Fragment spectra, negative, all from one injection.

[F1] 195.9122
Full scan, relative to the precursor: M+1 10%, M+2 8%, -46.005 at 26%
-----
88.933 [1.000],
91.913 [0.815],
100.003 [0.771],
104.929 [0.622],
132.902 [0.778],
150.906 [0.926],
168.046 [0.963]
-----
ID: Likely inorganic or metal-containing ion. This scan alone may not settle the call. Confidence 0.78. It comes off at 14.2 min. Collision energy 15.

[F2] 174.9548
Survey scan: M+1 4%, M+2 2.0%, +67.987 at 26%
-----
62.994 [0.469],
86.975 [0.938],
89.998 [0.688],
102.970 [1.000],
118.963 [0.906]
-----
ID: Likely inorganic or metal-containing ion. This scan alone may not settle the call. Confidence 0.77. It comes off at 14.3 min. Collision energy 15.

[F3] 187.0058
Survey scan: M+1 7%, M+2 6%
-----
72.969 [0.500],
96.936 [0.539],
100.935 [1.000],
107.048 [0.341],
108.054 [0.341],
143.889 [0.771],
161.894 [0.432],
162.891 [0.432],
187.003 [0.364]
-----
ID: Composition C7H7O4S-; not identified further. This scan alone may not settle the call. Some main peaks are unassigned, so the spectrum may be mixed. It comes off at 14.4 min. Collision energy 15.

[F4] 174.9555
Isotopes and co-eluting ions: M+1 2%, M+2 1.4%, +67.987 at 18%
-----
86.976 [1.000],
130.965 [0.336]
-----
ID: Likely inorganic or metal-containing ion. This scan alone may not settle the call. Confidence 0.76. It comes off at 14.4 min. Collision energy 15.

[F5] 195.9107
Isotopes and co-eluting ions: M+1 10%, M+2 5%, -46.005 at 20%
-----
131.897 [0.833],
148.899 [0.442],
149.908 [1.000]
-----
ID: Likely inorganic or metal-containing ion. This scan alone may not settle the call. Confidence 0.78. It comes off at 14.4 min. Collision energy 15.

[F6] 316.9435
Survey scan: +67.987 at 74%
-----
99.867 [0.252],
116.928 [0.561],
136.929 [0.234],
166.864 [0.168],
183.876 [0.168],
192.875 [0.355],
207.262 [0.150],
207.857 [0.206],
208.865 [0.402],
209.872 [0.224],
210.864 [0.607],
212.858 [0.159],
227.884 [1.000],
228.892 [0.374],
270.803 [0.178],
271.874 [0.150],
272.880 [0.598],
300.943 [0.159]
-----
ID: Likely inorganic or metal-containing ion. This scan alone may not settle the call. Confidence 0.76. It comes off at 14.5 min. Collision energy 15.

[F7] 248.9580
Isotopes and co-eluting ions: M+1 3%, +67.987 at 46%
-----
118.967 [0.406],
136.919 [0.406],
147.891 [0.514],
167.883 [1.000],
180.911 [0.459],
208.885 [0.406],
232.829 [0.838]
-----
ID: Likely inorganic or metal-containing ion. This scan alone may not settle the call. Confidence 0.78. It comes off at 14.6 min. Collision energy 15.

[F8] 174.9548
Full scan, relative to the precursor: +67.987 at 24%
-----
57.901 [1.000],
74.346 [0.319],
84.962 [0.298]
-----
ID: Probably not a sample metabolite as such: calcium adduct ion, CaC3H3O6-. This scan alone may not settle the call. Confidence 0.87. It comes off at 14.7 min. Collision energy 15.

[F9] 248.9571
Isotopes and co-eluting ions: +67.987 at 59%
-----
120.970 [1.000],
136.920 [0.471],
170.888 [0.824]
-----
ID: Likely inorganic or metal-containing ion. This scan alone may not settle the call. Confidence 0.78. It comes off at 14.7 min. Collision energy 15.

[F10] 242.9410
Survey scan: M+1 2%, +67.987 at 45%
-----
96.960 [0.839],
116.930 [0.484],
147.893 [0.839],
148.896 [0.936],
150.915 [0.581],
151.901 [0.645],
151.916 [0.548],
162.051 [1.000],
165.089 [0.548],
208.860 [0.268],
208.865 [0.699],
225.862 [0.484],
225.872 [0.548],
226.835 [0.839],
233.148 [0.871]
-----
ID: Likely inorganic or metal-containing ion. This scan alone may not settle the call. Confidence 0.78. It comes off at 14.7 min. Collision energy 15.

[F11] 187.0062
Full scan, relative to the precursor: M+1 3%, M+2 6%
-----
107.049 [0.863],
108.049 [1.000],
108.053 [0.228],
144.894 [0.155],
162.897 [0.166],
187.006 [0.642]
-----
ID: Composition C7H7O4S-; not identified further. This scan alone may not settle the call. Some main peaks are unassigned, so the spectrum may be mixed. It comes off at 14.8 min. Collision energy 15.

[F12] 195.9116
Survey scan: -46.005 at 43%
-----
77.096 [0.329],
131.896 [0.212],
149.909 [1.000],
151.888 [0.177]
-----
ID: Tentative composition C5HCl3NO-. This scan alone may not settle the call. It comes off at 14.8 min. Collision energy 15.

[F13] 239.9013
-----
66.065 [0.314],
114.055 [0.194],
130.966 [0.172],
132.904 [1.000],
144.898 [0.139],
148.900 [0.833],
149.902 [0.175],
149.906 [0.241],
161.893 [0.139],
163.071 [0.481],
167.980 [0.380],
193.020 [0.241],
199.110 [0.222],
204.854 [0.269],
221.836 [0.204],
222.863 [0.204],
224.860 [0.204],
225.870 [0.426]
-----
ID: Likely inorganic or metal-containing ion. This scan alone may not settle the call. Confidence 0.78. It comes off at 14.9 min. Collision energy 15.

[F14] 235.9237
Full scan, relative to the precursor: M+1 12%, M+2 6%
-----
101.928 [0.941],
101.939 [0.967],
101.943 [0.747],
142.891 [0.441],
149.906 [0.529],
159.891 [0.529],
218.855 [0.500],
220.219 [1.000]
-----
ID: Likely inorganic or metal-containing ion. This scan alone may not settle the call. Confidence 0.78. It comes off at 15.0 min. Collision energy 15.

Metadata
Acquired on: Waters SYNAPT G2-S
